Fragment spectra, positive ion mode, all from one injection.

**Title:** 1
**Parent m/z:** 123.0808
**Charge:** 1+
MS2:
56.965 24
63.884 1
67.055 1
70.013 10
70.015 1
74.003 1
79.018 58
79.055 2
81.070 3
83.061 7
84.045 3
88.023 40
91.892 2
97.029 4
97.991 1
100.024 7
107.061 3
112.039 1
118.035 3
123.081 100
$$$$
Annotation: Likely formula C8H10O ([M+H]+, ion C8H11O+). RT = 4.6 min

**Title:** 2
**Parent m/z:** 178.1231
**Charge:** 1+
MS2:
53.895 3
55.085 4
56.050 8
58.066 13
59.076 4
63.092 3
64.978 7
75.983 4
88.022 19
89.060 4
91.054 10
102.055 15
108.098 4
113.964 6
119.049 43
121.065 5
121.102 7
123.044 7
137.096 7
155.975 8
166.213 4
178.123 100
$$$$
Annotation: Likely formula C11H15NO ([M+H]+, ion C11H16NO+). A better scan would help confirm this. Estimated probability 0.87. RT = 4.7 min.
Peak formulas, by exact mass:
- m/z 56.050 C3H6N+
- m/z 58.066 C3H8N+
- m/z 91.054 C7H7+
- m/z 119.049 C8H7O+
- m/z 121.065 C8H9O+
- m/z 121.102 C9H13+
- m/z 137.096 C9H13O+
- m/z 178.123 precursor

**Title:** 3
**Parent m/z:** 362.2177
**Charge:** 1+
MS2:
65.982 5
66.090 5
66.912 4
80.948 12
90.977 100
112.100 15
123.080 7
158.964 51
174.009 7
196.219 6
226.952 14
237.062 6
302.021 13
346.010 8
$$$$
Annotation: Best ion formula, uncertain: C17H32NO7+. A better scan would help confirm this. Some main peaks are unassigned, so the spectrum may be mixed. RT = 4.7 min

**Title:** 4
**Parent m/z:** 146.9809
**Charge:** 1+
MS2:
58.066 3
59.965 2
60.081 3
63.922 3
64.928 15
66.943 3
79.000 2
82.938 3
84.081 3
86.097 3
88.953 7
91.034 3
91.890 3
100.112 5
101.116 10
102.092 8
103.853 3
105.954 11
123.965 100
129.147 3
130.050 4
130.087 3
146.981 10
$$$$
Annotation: Reads as inorganic or metal-containing ion. Estimated probability 0.80. RT = 4.6 min

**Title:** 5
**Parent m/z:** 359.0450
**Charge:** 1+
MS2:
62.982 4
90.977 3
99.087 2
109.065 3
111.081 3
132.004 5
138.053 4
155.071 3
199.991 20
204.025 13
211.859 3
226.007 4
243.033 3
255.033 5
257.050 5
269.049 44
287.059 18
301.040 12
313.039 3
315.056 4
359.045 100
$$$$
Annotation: Low-mass fragments fit 155.071 C8H11O3+, 111.081 C7H11O+, 109.065 C7H9O+. RT = 4.6 min

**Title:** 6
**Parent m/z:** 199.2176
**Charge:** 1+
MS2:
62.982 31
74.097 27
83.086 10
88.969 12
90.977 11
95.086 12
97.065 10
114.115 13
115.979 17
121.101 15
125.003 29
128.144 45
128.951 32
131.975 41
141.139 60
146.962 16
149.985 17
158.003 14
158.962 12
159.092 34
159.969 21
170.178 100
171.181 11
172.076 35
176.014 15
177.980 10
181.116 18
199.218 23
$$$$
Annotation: Best ion formula, uncertain: C12H27N2+. A better scan would help confirm this. Some main peaks are unassigned, so the spectrum may be mixed. RT = 4.6 min

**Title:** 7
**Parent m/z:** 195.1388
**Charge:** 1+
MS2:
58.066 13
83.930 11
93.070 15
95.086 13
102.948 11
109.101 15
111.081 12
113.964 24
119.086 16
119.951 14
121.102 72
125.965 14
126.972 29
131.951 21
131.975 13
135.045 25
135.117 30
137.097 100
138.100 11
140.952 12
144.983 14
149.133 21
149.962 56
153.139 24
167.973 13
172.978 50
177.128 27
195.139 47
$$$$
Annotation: Likely formula C12H18O2 ([M+H]+, ion C12H19O2+). RT = 4.7 min

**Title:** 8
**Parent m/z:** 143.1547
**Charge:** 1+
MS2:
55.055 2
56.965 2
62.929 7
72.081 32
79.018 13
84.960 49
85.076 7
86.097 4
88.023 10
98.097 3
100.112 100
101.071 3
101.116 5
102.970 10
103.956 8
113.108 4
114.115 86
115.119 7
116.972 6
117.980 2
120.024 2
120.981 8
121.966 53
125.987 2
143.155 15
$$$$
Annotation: Likely formula C8H18N2 ([M+H]+, ion C8H19N2+). Estimated probability 0.74. RT = 4.7 min.
Peak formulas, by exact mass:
- m/z 72.081 C4H10N+
- m/z 85.076 C4H9N2+
- m/z 100.112 C6H14N+
- m/z 143.155 precursor

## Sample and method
Source: Rattus norvegicus
Instrument: Q Exactive
Run details: sex: male
Study: Nicotine Feeding Response Metabolomics
